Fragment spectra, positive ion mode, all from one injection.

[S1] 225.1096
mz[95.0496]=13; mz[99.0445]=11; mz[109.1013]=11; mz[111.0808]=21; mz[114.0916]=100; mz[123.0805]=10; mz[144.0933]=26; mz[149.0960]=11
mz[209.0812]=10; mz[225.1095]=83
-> Best ion formula, uncertain: C10H18NaO4+. Eluted at 1.2 min.

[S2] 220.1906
mz[83.0499]=7 C5H7O+; mz[86.0970]=100 C5H12N+; mz[87.0447]=12 C4H7O2+; mz[87.1010]=7; mz[101.0602]=26 C5H9O2+; mz[111.0443]=25; mz[129.0547]=16; mz[147.0671]=9
mz[203.0938]=15; mz[220.1909]=43 precursor
-> Ion C11H26NO3+, likely [M+H]+ of C11H25NO3; structure open. Eluted at 1.2 min.

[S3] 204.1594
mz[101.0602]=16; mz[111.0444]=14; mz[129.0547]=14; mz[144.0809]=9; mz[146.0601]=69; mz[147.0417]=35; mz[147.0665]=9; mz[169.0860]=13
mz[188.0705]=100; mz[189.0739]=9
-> Best ion formula, uncertain: C10H22NO3+. Much of the strong signal is not assigned to this ion. Eluted at 1.2 min.

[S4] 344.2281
mz[87.0446]=100 C4H7O2+; mz[88.0487]=6; mz[89.0602]=21 C4H9O2+; mz[102.0918]=62; mz[123.1167]=9 C9H15+; mz[131.0704]=10 C6H11O3+; mz[133.0861]=12; mz[175.0965]=43 C8H15O4+
mz[176.1024]=6; mz[263.1488]=20 C12H23O6+
-> Best ion formula, uncertain: C14H34NO8+. A better scan would help confirm this. Eluted at 1.2 min.

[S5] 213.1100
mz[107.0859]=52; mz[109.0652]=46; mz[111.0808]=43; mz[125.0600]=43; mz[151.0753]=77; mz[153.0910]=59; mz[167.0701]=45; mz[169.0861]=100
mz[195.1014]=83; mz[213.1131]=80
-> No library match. Formula: undetermined. Eluted at 1.2 min.

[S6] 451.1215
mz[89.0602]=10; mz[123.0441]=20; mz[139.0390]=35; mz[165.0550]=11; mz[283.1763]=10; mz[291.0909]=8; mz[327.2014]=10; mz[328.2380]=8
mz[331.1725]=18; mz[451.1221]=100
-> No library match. Formula: undetermined. Small ions: 139.0390 C7H7O3+, 123.0441 C7H7O2+, 89.0602 C4H9O2+. Possible markers: 89.0602 (polyethylene glycol unit). Eluted at 1.2 min.

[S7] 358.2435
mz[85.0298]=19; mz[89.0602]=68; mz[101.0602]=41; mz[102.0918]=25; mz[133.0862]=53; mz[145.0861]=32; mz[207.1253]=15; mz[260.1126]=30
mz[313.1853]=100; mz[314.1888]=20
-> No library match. Formula: undetermined. Precursor loses C2H7N to 313.1853. Small ions: 145.0861 C7H13O3+, 102.0918 C5H12NO+, 101.0602 C5H9O2+, 89.0602 C4H9O2+. Possible markers: 89.0602 (polyethylene glycol unit). Eluted at 1.2 min.

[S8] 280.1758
mz[86.0606]=91 C4H8NO+; mz[87.0446]=99 C4H7O2+; mz[88.0398]=100 C3H6NO2+; mz[89.0602]=95 C4H9O2+; mz[131.0717]=18; mz[133.0861]=63; mz[149.0232]=24; mz[206.0842]=30
mz[239.1489]=59 C10H23O6+; mz[280.1761]=58 precursor
-> Best ion formula, uncertain: C12H26NO6+. This ion alone may not settle the call. Eluted at 1.3 min.

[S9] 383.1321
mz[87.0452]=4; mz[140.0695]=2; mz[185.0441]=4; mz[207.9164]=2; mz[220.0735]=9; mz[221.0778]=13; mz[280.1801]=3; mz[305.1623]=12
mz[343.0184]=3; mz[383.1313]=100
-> Best ion formula, uncertain: C16H24NaO9+. A better scan would help confirm this. Eluted at 1.3 min.

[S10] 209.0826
mz[89.0603]=67 C4H9O2+; mz[103.0758]=100; mz[109.0652]=19 C7H9O+; mz[109.1015]=94 C8H13+; mz[121.0649]=16 C8H9O+; mz[127.1120]=26; mz[133.0876]=20; mz[149.0599]=29 C9H9O2+
mz[151.0753]=26 C9H11O2+; mz[209.0805]=41 precursor
-> Best ion formula, uncertain: C11H13O4+. Eluted at 1.3 min.

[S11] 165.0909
mz[84.9603]=29; mz[93.0703]=7 C7H9+; mz[95.0860]=8 C7H11+; mz[107.0858]=9 C8H11+; mz[109.0652]=10 C7H9O+; mz[121.0649]=7 C8H9O+; mz[123.0806]=100 C8H11O+; mz[124.0840]=11
mz[141.9789]=9; mz[165.0908]=9 precursor
-> Ion C10H13O2+, likely [M+H]+ of C10H12O2; structure open. Eluted at 1.3 min.

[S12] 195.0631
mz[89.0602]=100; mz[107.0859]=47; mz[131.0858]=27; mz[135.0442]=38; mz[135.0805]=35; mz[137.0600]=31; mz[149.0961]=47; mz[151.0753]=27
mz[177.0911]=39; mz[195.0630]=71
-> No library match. Formula: undetermined. Small ions: 89.0602 C4H9O2+. Possible markers: 89.0602 (polyethylene glycol unit). Eluted at 1.3 min.

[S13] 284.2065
mz[87.0446]=91 C4H7O2+; mz[89.0602]=66 C4H9O2+; mz[131.0705]=16 C6H11O3+; mz[133.0860]=55; mz[151.0965]=8 C6H15O4+; mz[177.1121]=9; mz[219.1227]=23; mz[237.1332]=9
mz[239.1488]=100 C10H23O6+; mz[240.1520]=16
-> Best ion formula, uncertain: C12H30NO6+. Eluted at 1.3 min.
Candidates for C12H26O6 [M+NH4]+, with the chance of each: 0.18 3,6,9,12,15-Pentaoxaheptadecan-1-ol, CCOCCOCCOCCOCCOCCO; 0.03 CCOC(COCCOCCOCCO)OCC (in silico); 0.79 not listed

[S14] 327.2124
mz[87.0447]=10 C4H7O2+; mz[88.0398]=37 C3H6NO2+; mz[89.0602]=63 C4H9O2+; mz[103.0404]=12; mz[133.0860]=52; mz[177.1147]=10; mz[239.1488]=100 C10H23O6+; mz[240.1519]=17
mz[282.1595]=9; mz[283.1771]=13
-> Ion C13H31N2O7+, likely [M+NH4]+ of C13H27NO7; structure open. Eluted at 1.3 min.

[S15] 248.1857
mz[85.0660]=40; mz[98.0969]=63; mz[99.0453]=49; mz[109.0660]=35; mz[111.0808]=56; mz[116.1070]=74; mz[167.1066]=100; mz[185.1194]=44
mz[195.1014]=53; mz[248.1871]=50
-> Best ion formula, uncertain: C12H26NO4+. Eluted at 1.3 min.

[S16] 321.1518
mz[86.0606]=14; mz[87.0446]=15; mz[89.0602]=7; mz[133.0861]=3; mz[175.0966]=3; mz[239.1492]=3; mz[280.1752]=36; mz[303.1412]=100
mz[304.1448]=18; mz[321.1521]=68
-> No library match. Formula: undetermined. Precursor loses H2O to 303.1412. Small ions: 89.0602 C4H9O2+, 87.0446 C4H7O2+, 86.0606 C4H8NO+. Eluted at 1.3 min.

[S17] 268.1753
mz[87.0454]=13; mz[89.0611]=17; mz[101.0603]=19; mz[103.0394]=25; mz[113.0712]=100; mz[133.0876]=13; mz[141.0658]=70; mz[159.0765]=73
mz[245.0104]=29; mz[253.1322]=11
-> Best ion formula, uncertain: C11H26NO6+. A better scan would help confirm this. Much of the strong signal is not assigned to this ion. Eluted at 1.3 min.

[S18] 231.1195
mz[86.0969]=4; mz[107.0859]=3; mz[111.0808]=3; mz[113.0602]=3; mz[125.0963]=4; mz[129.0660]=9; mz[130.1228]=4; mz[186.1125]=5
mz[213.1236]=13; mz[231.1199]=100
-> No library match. Formula: undetermined. Small ions: 107.0859 C8H11+. Eluted at 1.3 min.

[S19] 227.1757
mz[83.0861]=5 C6H11+; mz[100.1125]=100 C6H14N+; mz[101.1157]=8; mz[109.0651]=5 C7H9O+; mz[123.0806]=12 C8H11O+; mz[151.0756]=5; mz[165.0910]=8; mz[209.1649]=29 C12H21N2O+
mz[210.1681]=5; mz[227.1753]=52 precursor
-> Ion C12H23N2O2+, likely [M+H]+ of C12H22N2O2; structure open. Eluted at 1.3 min.
Candidates for C12H22N2O2 [M+H]+, with the chance of each: 0.43 1,8-diazacyclotetradecane-2,7-dione, O=C1CCCCC(=O)NCCCCCCN1; 0.57 not listed

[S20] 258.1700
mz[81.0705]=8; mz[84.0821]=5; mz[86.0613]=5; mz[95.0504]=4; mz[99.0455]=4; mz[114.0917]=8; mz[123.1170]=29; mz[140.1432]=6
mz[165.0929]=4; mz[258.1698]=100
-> Best ion formula, uncertain: C13H24NO4+. Eluted at 1.3 min.

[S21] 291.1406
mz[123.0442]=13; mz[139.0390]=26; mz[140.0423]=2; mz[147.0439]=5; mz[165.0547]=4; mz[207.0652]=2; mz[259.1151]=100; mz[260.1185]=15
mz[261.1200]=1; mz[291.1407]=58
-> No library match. Formula candidates: C17H23O2S+ (score 0.14, explains 42%). Precursor loses CH4O to 259.1151. Small ions: 123.0442 C7H7O2+. Eluted at 1.3 min.

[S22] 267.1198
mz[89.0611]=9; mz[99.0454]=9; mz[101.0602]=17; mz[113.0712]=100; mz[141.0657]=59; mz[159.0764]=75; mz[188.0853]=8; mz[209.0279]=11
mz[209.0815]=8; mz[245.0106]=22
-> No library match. Formula candidates: C10H15N6O3+ (score 0.15, explains 41%). Small ions: 159.0764 C6H11N2O3+, 113.0712 C5H9N2O+, 101.0602 C5H9O2+. Eluted at 1.3 min.

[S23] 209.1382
mz[89.0602]=57 C4H9O2+; mz[103.0758]=100 C5H11O2+; mz[109.0651]=18 C7H9O+; mz[109.1014]=14 C8H13+; mz[123.0806]=11 C8H11O+; mz[127.1119]=10 C8H15O+; mz[133.0858]=21; mz[149.0598]=22
mz[151.0753]=20; mz[209.1422]=10
-> [M+H]+ of C9H20O5; best candidate, uncertain: COCCOCCOCCOCCO. Eluted at 1.3 min.
Candidates for C9H20O5 [M+H]+, with the chance of each: 0.54 COCCOCCOCCOCCO; 0.46 not listed

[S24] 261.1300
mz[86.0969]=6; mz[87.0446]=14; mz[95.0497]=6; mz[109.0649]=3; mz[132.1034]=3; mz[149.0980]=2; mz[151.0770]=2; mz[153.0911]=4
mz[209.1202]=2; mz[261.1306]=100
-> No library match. Formula: undetermined. Small ions: 109.0649 C7H9O+, 95.0497 C6H7O+. Eluted at 1.4 min.

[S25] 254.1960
mz[87.0446]=38 C4H7O2+; mz[89.0602]=66 C4H9O2+; mz[95.0504]=17; mz[99.0447]=18 C5H7O2+; mz[103.0757]=41 C5H11O2+; mz[133.0860]=52; mz[151.0967]=18 C6H15O4+; mz[209.1382]=100 C9H21O5+
mz[210.1448]=20; mz[239.1484]=43
-> Best ion formula, uncertain: C11H28NO5+. Eluted at 1.4 min.

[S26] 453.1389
mz[85.0290]=14 C4H5O2+; mz[97.0298]=5; mz[123.0443]=51 C7H7O2+; mz[139.0390]=100 C7H7O3+; mz[140.0427]=9; mz[147.0440]=11 C9H7O2+; mz[165.0547]=22 C9H9O3+; mz[207.0680]=5
mz[273.0785]=5; mz[291.0857]=16 C15H15O6+
-> Tentatively Catechin 7-O-glucopyranoside, OCC1OC(Oc2cc(O)c3c(c2)OC(c2ccc(O)c(O)c2)C(O)C3)C(O)C(O)C1O or a related isomer (C21H24O11, [M+H]+). Class: Flavonoids. Eluted at 1.4 min.
Candidates for C21H24O11 [M+H]+, with the chance of each: 0.50 Catechin 7-O-glucopyranoside, OCC1OC(Oc2cc(O)c3c(c2)OC(c2ccc(O)c(O)c2)C(O)C3)C(O)C(O)C1O; 0.17 Catechin-5-O-glucoside, OCC1OC(Oc2cc(O)cc3c2CC(O)C(c2ccc(O)c(O)c2)O3)C(O)C(O)C1O; 0.07 Catechin 4'-O-glucopyranoside, OCC1OC(Oc2ccc(C3Oc4cc(O)cc(O)c4CC3O)cc2O)C(O)C(O)C1O; 0.05 Catechin 3'-glucoside, OCC1OC(Oc2cc(C3Oc4cc(O)cc(O)c4CC3O)ccc2O)C(O)C(O)C1O; 0.21 not listed

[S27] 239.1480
mz[89.0602]=100 C4H9O2+; mz[95.0496]=9 C6H7O+; mz[99.0444]=12 C5H7O2+; mz[103.0395]=10 C4H7O3+; mz[103.0757]=31 C5H11O2+; mz[123.0807]=11 C8H11O+; mz[133.0860]=41; mz[179.0704]=12
mz[181.0854]=13; mz[221.0802]=12
-> Tentatively pentaethylene glycol, OCCOCCOCCOCCOCCO or a related isomer (C10H22O6, [M+H]+). A better scan would help confirm this. Eluted at 1.4 min.
Candidates for C10H22O6 [M+H]+, with the chance of each: 0.38 pentaethylene glycol, OCCOCCOCCOCCOCCO; 0.62 not listed

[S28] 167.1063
mz[81.0705]=46 C6H9+; mz[84.9603]=71; mz[95.0860]=45 C7H11+; mz[107.0859]=67 C8H11+; mz[109.0651]=100 C7H9O+; mz[121.1014]=59 C9H13+; mz[123.0806]=82 C8H11O+; mz[139.0515]=37
mz[141.0546]=53; mz[167.1065]=48 precursor
-> Ion C10H15O2+, likely [M+H]+ of C10H14O2; structure open. Eluted at 1.5 min.

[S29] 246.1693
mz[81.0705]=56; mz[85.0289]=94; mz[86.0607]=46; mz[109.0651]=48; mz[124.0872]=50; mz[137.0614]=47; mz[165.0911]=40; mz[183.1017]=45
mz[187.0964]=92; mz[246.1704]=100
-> Best ion formula, uncertain: C12H24NO4+. Eluted at 1.6 min.

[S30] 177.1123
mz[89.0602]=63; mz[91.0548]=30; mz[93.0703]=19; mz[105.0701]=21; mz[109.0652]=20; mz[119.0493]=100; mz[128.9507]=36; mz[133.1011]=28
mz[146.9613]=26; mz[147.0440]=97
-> Best ion formula, uncertain: C8H17O4+. Much of the strong signal is not assigned to this ion. Eluted at 1.6 min.

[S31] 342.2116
mz[87.0446]=14 C4H7O2+; mz[89.0603]=41 C4H9O2+; mz[103.0393]=20 C4H7O3+; mz[133.0860]=31; mz[175.0964]=7 C8H15O4+; mz[177.1122]=10; mz[181.0495]=100 C9H9O4+; mz[182.0532]=8
mz[283.1749]=20 C12H27O7+; mz[297.1542]=21 C12H25O8+
-> Best ion formula, uncertain: C14H32NO8+. Eluted at 1.6 min.

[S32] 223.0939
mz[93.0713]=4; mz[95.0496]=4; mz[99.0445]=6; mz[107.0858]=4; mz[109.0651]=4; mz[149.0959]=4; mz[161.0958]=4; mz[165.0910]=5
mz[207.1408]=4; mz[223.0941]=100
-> Ion C10H16NaO4+, likely [M+Na]+ of C10H16O4; structure open. Eluted at 1.6 min.

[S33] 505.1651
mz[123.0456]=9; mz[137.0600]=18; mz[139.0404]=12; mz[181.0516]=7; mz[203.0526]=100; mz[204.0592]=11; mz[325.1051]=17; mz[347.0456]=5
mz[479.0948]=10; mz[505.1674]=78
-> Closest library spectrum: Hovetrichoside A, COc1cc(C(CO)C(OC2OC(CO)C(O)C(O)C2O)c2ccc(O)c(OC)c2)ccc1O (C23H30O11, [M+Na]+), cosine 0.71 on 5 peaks; too weak to name it. Formula: undetermined. Eluted at 1.6 min.

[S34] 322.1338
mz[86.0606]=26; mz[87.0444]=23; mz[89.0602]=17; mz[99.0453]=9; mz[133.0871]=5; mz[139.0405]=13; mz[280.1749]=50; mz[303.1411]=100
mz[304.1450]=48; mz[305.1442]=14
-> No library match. Formula: undetermined. Small ions: 89.0602 C4H9O2+, 87.0444 C4H7O2+, 86.0606 C4H8NO+. Possible markers: 89.0602 (polyethylene glycol unit). Eluted at 1.6 min.

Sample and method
Source given for the study: environmental samples
MS platform: Q Exactive
Preparation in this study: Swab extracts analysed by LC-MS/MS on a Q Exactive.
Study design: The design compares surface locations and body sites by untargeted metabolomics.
Sample: material: car surface swab; area: back
Data set: MS Human habitat Group 3
